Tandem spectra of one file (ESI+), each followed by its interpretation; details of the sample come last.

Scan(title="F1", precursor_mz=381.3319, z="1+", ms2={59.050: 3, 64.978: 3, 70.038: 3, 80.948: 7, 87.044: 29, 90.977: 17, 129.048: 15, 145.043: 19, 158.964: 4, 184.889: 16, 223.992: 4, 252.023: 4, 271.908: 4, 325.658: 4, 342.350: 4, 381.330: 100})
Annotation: Fragments with one fitting formula: 87.044 C4H7O2+, 59.050 C3H7O+. RT = 4.9 min

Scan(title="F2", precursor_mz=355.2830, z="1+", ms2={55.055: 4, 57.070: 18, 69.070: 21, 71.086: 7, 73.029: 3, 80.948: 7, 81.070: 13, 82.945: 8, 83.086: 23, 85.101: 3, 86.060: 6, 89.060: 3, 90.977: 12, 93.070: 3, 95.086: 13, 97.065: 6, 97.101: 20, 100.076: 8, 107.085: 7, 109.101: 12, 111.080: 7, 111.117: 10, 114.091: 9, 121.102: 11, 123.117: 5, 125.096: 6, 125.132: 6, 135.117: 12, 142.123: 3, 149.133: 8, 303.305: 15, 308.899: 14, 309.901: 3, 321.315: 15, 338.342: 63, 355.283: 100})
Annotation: Best ion formula, uncertain: C21H39O4+. A better scan would help confirm this. RT = 4.9 min.
Peak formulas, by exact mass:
55.055 C4H7+
57.070 C4H9+
69.070 C5H9+
71.086 C5H11+
73.029 C3H5O2+
81.070 C6H9+
83.086 C6H11+
85.101 C6H13+
93.070 C7H9+
95.086 C7H11+
97.065 C6H9O+
97.101 C7H13+
107.085 C8H11+
109.101 C8H13+
111.080 C7H11O+
111.117 C8H15+
121.102 C9H13+
123.117 C9H15+
125.096 C8H13O+
125.132 C9H17+
135.117 C10H15+
149.133 C11H17+
355.283 C21H39O4+ (precursor)

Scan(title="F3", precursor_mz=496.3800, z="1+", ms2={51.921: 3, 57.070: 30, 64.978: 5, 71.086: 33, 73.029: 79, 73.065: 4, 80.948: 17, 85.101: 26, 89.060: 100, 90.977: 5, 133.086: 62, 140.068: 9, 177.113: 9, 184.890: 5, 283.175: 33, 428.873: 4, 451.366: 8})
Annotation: Fragments with one fitting formula: 89.060 C4H9O2+, 85.101 C6H13+, 73.029 C3H5O2+, 71.086 C5H11+, 57.070 C4H9+. Commonly read as 89.060 (polyethylene glycol unit), though other structures fit. RT = 5.0 min

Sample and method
Instrument: Q Exactive
Method: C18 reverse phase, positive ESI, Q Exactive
Run type: blank
MassIVE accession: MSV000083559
